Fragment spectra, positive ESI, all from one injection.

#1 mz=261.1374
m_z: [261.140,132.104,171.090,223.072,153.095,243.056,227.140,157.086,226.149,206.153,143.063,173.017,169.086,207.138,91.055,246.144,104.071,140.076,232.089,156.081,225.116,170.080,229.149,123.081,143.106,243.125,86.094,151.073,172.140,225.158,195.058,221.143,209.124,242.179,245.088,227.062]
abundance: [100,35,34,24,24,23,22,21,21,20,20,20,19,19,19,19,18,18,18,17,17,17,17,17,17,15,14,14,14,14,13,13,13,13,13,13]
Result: Precursor loses 2 H2O to 225.116. By mass alone: 104.071 C4H10NO2+. Elutes at 82 s.

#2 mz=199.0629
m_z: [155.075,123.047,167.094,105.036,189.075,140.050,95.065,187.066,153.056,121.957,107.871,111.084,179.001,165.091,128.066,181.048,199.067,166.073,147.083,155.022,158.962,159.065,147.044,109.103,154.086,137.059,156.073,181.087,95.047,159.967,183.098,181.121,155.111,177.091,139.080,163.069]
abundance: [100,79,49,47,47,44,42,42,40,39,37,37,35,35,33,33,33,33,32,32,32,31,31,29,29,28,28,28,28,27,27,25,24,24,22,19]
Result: Best ion formula, uncertain: C9H11O5+. Some main peaks are unassigned, so the spectrum may be mixed. Elutes at 85 s.

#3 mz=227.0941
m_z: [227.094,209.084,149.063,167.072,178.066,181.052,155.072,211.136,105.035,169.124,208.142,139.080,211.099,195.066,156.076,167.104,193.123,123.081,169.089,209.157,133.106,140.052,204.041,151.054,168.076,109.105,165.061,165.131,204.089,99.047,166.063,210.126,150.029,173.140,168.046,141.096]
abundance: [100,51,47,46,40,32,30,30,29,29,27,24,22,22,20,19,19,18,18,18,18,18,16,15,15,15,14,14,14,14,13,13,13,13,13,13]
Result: Fragments: 209.084 C11H13O4+, 195.066 C10H11O4+, 181.052 C9H9O4+, 167.072 C9H11O3+, 155.072 C8H11O3+, 105.035 C7H5O+. Best ion formula, uncertain: C11H15O5+. Some main peaks are unassigned, so the spectrum may be mixed. Elutes at 133 s.

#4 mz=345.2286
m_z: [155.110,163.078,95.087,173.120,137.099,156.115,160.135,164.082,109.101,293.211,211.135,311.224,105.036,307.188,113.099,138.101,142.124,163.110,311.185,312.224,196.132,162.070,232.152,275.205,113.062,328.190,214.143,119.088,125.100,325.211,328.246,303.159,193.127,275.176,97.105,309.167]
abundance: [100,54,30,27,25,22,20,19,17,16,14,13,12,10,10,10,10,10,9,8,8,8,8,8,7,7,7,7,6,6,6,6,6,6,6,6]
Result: Fragments: 163.078 C10H11O2+, 155.110 C9H15O2+. Best ion formula, uncertain: C18H33O6+. Confidence 0.54. Elutes at 211 s.

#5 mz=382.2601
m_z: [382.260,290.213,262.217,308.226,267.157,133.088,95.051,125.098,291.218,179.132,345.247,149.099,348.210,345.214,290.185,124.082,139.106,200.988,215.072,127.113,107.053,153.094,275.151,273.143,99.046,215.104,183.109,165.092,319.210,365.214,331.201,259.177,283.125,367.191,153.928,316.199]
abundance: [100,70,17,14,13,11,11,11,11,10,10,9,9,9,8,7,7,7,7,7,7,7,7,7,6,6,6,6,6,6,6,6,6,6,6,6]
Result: Peaks explained: 308.226 C18H30NO3+, 290.213 C18H28NO2+, 262.217 C17H28NO+, 95.051 C6H7O+. Best ion formula, uncertain: C21H36NO5+. Confidence 0.57. Elutes at 214 s.
Possible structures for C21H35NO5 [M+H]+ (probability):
2,3-dihydroxypropyl 4-(11-hydroxyundecylamino)benzoate, O=C(OCC(O)CO)c1ccc(NCCCCCCCCCCCO)cc1: 0.10
not listed: 0.90

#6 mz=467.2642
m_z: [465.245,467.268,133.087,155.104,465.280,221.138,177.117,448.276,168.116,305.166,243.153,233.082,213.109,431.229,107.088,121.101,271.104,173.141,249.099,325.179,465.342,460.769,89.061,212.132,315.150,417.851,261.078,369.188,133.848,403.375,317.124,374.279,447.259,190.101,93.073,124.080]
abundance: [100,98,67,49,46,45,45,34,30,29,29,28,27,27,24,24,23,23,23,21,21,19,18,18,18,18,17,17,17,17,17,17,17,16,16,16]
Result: Best ion formula, uncertain: C23H40NaO8+. The call may need more than this one scan. Elutes at 226 s.

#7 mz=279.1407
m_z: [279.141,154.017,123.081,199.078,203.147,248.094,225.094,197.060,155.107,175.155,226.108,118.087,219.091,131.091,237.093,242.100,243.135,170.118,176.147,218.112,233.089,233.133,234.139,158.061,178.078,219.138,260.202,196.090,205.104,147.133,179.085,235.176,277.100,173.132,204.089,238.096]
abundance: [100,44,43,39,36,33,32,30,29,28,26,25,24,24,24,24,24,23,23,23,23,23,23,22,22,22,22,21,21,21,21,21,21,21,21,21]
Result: Composition C19H19O2+; not identified further. Another ion of the same compound would help confirm this. Elutes at 230 s.

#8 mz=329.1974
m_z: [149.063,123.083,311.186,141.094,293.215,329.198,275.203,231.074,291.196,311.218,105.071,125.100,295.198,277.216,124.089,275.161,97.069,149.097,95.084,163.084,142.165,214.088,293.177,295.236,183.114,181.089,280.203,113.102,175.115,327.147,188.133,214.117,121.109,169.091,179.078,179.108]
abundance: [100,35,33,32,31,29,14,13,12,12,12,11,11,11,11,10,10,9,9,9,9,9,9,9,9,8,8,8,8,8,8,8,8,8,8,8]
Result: Precursor loses H2O to 311.186. By mass alone: 141.094 C8H13O2+. Elutes at 257 s.

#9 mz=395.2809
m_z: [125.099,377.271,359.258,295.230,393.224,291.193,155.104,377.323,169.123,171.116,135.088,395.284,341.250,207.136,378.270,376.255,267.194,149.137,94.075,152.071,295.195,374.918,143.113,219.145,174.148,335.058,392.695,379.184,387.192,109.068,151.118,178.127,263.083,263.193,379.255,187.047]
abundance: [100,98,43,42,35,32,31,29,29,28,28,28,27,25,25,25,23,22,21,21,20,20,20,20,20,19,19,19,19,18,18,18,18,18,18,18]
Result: Best ion formula, uncertain: C23H39O5+. Some main peaks are unassigned, so the spectrum may be mixed. Elutes at 273 s.

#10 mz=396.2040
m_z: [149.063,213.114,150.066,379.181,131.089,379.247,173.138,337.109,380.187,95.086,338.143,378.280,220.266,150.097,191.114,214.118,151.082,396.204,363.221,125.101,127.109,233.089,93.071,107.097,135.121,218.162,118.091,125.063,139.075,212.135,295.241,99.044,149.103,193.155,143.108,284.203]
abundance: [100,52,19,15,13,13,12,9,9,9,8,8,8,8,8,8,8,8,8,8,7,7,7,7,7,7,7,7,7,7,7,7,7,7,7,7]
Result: Precursor loses NH3 to 379.181. By mass alone: 93.071 C7H9+. Elutes at 286 s.

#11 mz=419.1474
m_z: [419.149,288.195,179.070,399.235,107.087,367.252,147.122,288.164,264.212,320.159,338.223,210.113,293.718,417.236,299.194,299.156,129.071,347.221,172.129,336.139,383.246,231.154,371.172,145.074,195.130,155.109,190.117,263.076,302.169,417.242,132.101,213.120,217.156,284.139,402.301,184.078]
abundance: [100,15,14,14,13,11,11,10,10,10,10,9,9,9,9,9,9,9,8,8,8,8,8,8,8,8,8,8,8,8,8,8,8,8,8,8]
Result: Best ion formula, uncertain: C20H28KO7+. Another ion of the same compound would help confirm this. Elutes at 301 s.

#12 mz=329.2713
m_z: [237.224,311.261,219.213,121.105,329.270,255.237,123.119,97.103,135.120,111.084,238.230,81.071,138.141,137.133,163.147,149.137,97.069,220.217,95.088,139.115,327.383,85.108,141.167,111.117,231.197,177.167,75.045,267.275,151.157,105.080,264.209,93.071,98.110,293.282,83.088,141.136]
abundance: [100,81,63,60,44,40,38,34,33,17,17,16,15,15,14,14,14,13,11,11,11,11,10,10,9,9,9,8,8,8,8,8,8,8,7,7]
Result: Probably MG 16:1, C19H36O4, as [M+H]+. Confidence 0.75. Elutes at 405 s.

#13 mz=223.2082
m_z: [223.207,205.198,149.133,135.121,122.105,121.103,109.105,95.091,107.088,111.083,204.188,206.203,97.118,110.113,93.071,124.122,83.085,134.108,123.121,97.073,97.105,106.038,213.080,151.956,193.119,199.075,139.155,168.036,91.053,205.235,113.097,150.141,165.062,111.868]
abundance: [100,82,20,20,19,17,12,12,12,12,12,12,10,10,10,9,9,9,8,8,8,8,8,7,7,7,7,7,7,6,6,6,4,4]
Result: C15H27O+; most likely C15H26O as [M+H]+. No structure assigned. Confidence 0.81. Elutes at 414 s.
Possible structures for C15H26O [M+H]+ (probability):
Bisabolol, CC(C)=CCCC(C)(O)C1CC=C(C)CC1: 0.32
nerolidol, C=CC(C)(O)CCC=C(C)CCC=C(C)C: 0.14
b-Eudesmol, C=C1CCCC2(C)CCC(C(C)(C)O)CC12: 0.06
not listed: 0.48

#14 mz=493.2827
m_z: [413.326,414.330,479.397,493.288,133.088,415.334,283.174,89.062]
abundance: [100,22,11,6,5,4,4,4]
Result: Main product ions: 413.326 C22H46NaO5+, 133.088 C6H13O3+. C22H46NaO8S+; most likely C22H46O8S as [M+Na]+. No structure assigned. Likely class: Organic sulfuric acids and derivatives. Confidence 0.80. Elutes at 421 s.
Possible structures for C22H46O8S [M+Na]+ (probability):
CCCCCCCCCCCCCCOCCOCCOCCOCCOS(=O)(=O)O: 0.51
not listed: 0.49

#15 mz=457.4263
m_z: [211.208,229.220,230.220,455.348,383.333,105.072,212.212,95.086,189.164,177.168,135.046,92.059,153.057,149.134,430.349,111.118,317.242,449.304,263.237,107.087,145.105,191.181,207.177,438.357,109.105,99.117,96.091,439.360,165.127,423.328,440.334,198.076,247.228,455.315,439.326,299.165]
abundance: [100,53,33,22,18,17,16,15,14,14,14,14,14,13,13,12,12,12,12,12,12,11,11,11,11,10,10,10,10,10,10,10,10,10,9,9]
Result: Best ion formula, uncertain: C28H57O4+. Another ion of the same compound would help confirm this. Confidence 0.62. Elutes at 421 s.

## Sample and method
Organism: Homo sapiens
Mass spectrometer: maXis
Preparation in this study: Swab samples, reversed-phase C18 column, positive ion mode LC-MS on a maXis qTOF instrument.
Run details: material: skin swab, head; method: C18 column, positive mode, maXis
Study: Surferbiome Morocco
